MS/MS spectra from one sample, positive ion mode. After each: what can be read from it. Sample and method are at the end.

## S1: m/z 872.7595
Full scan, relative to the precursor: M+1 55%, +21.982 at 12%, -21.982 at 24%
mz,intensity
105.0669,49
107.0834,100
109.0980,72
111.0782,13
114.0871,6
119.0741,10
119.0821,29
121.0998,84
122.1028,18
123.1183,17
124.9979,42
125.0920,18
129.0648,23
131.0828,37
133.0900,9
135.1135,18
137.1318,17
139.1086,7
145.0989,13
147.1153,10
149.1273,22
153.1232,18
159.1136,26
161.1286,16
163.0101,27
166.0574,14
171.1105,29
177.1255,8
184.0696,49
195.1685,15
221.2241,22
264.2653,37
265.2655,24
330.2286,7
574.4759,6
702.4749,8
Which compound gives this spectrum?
Small ions: 149.1273 C6H17N2O2+, 147.1153 C11H15+, 137.1318 C10H17+, 129.0648 C5H9N2O2+, 121.0998 C9H13+. No confident formula. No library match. RT 702 s. Energy setting: 67.

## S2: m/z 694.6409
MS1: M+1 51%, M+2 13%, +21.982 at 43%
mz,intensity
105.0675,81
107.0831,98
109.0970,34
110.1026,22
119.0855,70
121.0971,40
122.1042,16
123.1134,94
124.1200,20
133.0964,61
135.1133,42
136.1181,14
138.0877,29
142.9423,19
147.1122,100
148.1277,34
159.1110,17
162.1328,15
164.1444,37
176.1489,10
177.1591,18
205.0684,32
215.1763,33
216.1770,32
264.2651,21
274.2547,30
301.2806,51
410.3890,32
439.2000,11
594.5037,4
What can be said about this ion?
Tentative composition C47H84NO2+. This scan alone may not settle the call. Some main peaks are unassigned, so the spectrum may be mixed. RT 705 s. Energy setting: 53.

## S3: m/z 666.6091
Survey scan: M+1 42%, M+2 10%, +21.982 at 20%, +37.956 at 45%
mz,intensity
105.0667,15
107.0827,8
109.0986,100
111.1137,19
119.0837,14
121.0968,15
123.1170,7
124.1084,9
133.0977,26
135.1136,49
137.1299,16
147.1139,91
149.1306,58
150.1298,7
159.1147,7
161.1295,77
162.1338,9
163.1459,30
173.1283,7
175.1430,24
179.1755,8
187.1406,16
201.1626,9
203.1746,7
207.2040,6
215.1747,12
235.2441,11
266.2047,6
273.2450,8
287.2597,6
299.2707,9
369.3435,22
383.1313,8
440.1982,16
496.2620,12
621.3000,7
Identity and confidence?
Small ions: 163.1459 C12H19+, 159.1147 C12H15+, 149.1306 C11H17+, 119.0837 C9H11+. No confident formula. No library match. RT 705 s. Energy setting: 51.

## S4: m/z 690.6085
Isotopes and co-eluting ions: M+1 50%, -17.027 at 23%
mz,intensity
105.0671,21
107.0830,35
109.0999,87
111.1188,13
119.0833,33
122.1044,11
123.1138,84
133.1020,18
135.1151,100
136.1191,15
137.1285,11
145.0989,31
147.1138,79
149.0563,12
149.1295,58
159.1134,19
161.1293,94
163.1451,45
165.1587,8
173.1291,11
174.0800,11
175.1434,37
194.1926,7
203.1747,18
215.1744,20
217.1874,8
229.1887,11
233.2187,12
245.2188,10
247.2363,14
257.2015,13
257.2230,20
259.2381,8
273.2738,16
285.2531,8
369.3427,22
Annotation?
Small ions: 135.1151 C10H15+, 109.0999 C8H13+. No confident formula. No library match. RT 705 s. Energy setting: 53.

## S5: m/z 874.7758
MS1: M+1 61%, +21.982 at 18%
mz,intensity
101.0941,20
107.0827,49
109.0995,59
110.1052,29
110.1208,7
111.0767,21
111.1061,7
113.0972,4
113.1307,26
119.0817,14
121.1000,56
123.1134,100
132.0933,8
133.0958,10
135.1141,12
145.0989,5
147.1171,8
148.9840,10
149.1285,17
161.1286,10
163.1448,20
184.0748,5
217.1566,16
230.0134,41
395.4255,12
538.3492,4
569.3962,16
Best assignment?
Main product ions: 217.1566 C15H21O+, 184.0748 C12H10NO+, 121.1000 C9H13+, 113.1307 C8H17+, 109.0995 C8H13+. Tentative composition C55H104NO6+. Some main peaks are unassigned, so the spectrum may be mixed. RT 708 s. Energy setting: 68.

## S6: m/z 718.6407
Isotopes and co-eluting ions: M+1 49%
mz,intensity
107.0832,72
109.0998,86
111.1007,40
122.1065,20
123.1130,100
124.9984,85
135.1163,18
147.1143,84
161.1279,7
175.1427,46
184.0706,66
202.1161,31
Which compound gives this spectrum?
Small ions: 135.1163 C10H15+, 109.0998 C8H13+. No confident formula. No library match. RT 708 s. Energy setting: 55.

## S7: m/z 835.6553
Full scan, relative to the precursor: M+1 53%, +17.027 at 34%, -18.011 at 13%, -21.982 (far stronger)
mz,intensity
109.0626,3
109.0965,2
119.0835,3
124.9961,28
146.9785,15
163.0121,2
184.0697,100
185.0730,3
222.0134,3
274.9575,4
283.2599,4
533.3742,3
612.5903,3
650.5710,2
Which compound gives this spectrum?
Composition C47H93N2NaO6P+; not identified further. Another ion of the same compound would help confirm this. RT 709 s. Energy setting: 64.

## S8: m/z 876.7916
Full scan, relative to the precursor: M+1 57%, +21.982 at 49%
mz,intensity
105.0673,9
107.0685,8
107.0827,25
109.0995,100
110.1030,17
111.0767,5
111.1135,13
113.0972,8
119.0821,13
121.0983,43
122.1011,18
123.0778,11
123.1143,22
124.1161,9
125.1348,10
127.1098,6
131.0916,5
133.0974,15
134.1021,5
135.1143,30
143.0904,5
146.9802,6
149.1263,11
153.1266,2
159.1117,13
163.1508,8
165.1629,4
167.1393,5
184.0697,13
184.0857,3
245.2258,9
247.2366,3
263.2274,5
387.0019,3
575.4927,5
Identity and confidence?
Small ions: 149.1263 C6H17N2O2+, 109.0995 C8H13+, 107.0685 C4H11O3+. No confident formula. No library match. RT 711 s. Energy setting: 68.

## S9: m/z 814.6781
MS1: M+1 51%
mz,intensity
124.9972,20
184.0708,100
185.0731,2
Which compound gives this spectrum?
Likely the lipid SM 42:2;O2 (C47H93N2O6P, [M+H]+). What was isolated is the M+1 isotope of that ion. RT 711 s. Energy setting: 63.

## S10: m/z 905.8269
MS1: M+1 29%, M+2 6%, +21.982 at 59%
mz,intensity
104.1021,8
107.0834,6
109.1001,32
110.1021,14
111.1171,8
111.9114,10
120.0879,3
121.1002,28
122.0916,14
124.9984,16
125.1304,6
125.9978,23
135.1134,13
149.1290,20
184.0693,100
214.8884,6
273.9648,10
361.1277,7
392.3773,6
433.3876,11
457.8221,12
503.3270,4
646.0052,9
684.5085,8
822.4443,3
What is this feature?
Small ions: 121.1002 C9H13+, 109.1001 C8H13+. No confident formula. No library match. RT 711 s. Energy setting: 70.

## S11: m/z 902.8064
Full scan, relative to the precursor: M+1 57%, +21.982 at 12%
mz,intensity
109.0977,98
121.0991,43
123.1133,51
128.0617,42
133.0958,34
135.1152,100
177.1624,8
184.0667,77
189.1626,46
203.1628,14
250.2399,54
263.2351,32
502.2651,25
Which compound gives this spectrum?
Composition C57H108NO6+; not identified further. This scan alone may not settle the call. Some main peaks are unassigned, so the spectrum may be mixed. RT 713 s. Energy setting: 70.

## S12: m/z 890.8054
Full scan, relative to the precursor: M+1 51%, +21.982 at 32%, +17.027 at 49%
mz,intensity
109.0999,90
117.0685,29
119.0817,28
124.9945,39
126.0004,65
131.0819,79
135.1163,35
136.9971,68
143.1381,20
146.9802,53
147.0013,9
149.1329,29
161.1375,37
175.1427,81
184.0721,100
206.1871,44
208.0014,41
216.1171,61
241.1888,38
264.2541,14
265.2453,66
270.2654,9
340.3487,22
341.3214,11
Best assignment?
Small ions: 161.1375 C6H17N4O+, 135.1163 C10H15+, 117.0685 C9H9+, 109.0999 C8H13+. No confident formula. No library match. RT 714 s. Energy setting: 68.8.

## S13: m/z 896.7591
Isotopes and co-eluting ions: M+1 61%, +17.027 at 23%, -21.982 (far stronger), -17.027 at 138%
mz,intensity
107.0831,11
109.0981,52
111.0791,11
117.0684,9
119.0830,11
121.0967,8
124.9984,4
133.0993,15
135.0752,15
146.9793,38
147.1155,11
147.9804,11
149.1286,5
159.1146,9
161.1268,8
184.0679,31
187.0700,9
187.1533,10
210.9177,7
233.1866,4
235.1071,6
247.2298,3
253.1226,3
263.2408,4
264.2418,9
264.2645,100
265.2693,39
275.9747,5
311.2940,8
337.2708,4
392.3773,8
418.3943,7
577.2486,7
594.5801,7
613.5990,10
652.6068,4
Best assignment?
Tentative composition C57H102NO6+. This scan alone may not settle the call. Some main peaks are unassigned, so the spectrum may be mixed. RT 714 s. Energy setting: 69.

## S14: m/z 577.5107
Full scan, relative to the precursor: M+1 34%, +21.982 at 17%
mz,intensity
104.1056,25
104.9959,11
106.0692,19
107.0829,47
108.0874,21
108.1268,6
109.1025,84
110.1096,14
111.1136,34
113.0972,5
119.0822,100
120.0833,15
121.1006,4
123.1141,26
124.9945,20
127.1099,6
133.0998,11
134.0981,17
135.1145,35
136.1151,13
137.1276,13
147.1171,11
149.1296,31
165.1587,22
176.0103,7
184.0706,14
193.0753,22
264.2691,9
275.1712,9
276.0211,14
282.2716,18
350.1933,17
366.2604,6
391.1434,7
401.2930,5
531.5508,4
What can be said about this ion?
Small ions: 133.0998 C10H13+, 104.1056 C5H14NO+. Often a marker: 104.1056 (choline); isomers are possible. No confident formula. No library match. RT 714 s. Energy setting: 44.

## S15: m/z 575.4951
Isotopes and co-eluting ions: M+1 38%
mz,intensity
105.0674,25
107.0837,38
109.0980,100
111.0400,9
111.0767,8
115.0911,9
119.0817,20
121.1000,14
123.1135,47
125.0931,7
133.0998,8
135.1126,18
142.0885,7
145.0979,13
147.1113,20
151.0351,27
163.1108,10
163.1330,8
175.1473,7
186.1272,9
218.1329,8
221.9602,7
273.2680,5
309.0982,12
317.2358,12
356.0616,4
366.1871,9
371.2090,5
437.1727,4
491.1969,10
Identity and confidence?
Small ions: 163.1108 C11H15O+, 147.1113 C6H15N2O2+, 133.0998 C10H13+, 121.1000 C9H13+, 107.0837 C8H11+. No confident formula. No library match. RT 715 s. Energy setting: 44.

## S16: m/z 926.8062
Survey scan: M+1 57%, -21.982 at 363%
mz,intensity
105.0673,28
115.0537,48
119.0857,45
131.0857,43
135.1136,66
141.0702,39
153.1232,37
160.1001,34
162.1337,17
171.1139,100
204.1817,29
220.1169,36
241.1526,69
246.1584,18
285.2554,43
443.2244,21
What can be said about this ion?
Composition C59H108NO6+; not identified further. This scan alone may not settle the call. Some main peaks are unassigned, so the spectrum may be mixed. RT 717 s. Energy setting: 72.

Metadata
Sample origin: Homo sapiens
Instrument: Agilent 6550 QTOF
Material: follicular fluid
Method: RPLC positive mode
Clinical group: unexplained infertility
Run details: sample source: Follicular fluid; fertility status: UI
Data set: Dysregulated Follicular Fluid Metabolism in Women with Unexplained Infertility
